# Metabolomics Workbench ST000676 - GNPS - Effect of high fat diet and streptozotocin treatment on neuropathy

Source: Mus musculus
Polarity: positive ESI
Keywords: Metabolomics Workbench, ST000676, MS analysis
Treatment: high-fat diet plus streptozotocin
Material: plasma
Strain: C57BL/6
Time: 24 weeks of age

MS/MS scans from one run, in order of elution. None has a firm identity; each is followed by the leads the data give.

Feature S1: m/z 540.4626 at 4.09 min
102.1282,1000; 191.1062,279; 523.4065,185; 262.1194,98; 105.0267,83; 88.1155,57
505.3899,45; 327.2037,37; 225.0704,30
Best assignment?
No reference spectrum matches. Formula candidates: C32H62NO5+ 0.53. Fragments with one fitting formula: 102.1282 C6H16N+.

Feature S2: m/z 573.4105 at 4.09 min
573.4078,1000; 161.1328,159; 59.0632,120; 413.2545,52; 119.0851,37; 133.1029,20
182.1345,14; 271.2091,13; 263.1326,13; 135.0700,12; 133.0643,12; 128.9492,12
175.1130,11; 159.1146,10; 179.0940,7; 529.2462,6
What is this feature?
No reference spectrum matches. Formula: undetermined. Fragments with one fitting formula: 161.1328 C12H17+, 119.0851 C9H11+.

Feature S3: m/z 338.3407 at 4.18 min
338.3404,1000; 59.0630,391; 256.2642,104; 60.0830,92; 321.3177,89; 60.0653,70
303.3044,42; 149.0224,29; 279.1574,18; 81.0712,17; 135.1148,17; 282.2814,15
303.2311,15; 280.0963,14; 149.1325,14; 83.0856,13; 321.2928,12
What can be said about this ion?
The ion is C22H44NO+.

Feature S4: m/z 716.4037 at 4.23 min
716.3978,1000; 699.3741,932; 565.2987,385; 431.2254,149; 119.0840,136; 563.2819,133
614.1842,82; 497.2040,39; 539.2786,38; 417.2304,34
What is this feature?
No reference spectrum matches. Formula candidates: C43H55N3NaO5+ 0.13. Mass differences fit NH3 to 699.3741.

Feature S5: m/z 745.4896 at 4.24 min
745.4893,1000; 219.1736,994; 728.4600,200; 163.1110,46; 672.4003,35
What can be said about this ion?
Tentatively CC(C)(C)c1cc(Cn2c(=O)n(Cc3cc(C(C)(C)C)c(O)c(C(C)(C)C)c3)c(=O)n(Cc3cc(C(C)(C)C)c(O)c(C(C)(C)C)c3)c2=O)ccc1O (C44H61N3O6, [M+NH4]+).
Peaks:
- 163.1110: C11H15O+
- 219.1736: C15H23O+
- 728.4600: C44H62N3O6+ (loss of NH3)
- 745.4893: precursor
Ranked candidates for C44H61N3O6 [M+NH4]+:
- CC(C)(C)c1cc(Cn2c(=O)n(Cc3cc(C(C)(C)C)c(O)c(C(C)(C)C)c3)c(=O)n(Cc3cc(C(C)(C)C)c(O)c(C(C)(C)C)c3)c2=O)ccc1O 0.67
- other 0.33

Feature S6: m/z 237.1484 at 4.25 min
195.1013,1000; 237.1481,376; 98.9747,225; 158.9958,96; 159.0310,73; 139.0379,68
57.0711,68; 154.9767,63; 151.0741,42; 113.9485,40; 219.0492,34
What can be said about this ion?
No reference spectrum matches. Formula candidates: C14H21O3+ 0.39. Mass differences fit C3H6 to 195.1013.

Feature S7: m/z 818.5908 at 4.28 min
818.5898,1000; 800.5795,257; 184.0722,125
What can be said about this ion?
Tentative composition C44H85NO10P+.
Peaks:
- 184.0722: C5H15NO4P+
- 800.5795: C44H83NO9P+ (loss of H2O)
- 818.5898: precursor

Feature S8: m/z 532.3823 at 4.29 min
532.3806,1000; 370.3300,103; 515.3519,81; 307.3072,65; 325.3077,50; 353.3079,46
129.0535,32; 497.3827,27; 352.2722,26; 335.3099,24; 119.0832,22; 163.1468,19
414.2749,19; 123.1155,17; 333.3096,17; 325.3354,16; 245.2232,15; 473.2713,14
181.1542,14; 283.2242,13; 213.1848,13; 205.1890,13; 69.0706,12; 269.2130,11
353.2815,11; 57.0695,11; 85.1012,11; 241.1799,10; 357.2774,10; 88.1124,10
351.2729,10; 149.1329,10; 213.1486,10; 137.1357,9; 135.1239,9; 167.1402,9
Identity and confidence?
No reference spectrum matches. Formula: undetermined. Mass differences fit C6H10O5 to 370.3300. Fragments with one fitting formula: 149.1329 C11H17+, 88.1124 C5H14N+, 85.1012 C6H13+, 69.0706 C5H9+, 57.0695 C4H9+.

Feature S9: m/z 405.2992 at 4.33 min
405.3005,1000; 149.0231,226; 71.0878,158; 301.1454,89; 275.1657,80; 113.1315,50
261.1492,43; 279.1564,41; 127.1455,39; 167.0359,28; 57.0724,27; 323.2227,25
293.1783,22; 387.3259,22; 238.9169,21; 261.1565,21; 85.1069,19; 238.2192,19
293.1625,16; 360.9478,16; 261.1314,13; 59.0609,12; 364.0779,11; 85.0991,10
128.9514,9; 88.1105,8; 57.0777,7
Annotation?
The ion is C25H41O4+. This scan alone may not settle the call.
Peaks:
- 113.1315: C8H17+
- 149.0231: C8H5O3+
- 261.1492: C16H21O3+
- 275.1657: C17H23O3+
- 323.2227: C19H31O4+ (loss of C6H10)
- 405.3005: precursor

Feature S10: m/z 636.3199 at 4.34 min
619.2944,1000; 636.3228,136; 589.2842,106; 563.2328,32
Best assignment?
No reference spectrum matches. Formula: undetermined. Mass differences fit NH3 to 619.2944.

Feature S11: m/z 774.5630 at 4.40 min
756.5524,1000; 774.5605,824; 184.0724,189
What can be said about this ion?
Likely the lipid PC 34:2;O (C42H80NO9P, [M+H]+).
Peaks:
- 184.0724: C5H15NO4P+
- 756.5524: C42H79NO8P+ (loss of H2O)
- 774.5605: precursor

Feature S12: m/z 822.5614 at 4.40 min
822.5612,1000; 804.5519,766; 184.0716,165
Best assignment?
Likely the lipid PC 38:6;O (C46H80NO9P, [M+H]+).
Peaks:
- 184.0716: C9H12O4+•
- 804.5519: C46H79NO8P+ (loss of H2O)
- 822.5612: precursor

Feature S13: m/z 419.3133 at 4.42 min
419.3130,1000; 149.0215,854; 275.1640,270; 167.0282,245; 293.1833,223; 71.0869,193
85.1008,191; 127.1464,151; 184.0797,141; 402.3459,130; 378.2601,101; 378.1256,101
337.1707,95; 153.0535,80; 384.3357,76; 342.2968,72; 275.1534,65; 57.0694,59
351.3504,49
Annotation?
The ion is C26H43O4+. This scan alone may not settle the call.

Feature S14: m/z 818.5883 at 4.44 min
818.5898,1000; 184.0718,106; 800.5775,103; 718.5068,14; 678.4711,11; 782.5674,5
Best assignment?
Ion C44H85NO10P+, likely [M+H]+ of C44H84NO10P; structure open. Likely class: Glycerophospholipids.
Peaks:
- 184.0718: C9H12O4+•
- 678.4711: C35H69NO9P+
- 782.5674: C44H81NO8P+ (loss of 2 H2O)
- 800.5775: C44H83NO9P+ (loss of H2O)
- 818.5898: precursor

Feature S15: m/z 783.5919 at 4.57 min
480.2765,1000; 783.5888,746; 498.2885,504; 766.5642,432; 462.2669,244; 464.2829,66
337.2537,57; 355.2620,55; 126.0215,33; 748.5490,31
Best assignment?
Ion C44H83N2O7S+, likely [M+NH4]+ of C44H79NO7S; structure open.
Peaks:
- 355.2620: C24H35O2+
- 498.2885: C26H44NO6S+
- 766.5642: C44H80NO7S+ (loss of NH3)
- 783.5888: precursor
Ranked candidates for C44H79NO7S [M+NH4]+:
- CCCCCCCCC=CCCCCCCCCOC1CCC2(C)C(C1)CC(O)C1C2CC(O)C2(C)C(C(C)CCC(=O)NCCS(=O)(=O)O)CCC12 (in silico) 0.18
- other 0.82

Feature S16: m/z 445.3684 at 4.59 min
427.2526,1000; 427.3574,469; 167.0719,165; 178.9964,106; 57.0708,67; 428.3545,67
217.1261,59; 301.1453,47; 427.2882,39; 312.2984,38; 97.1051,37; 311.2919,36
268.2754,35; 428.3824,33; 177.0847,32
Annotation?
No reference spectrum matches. Formula: undetermined. Mass differences fit H2O to 427.3574. Fragments with one fitting formula: 57.0708 C4H9+.
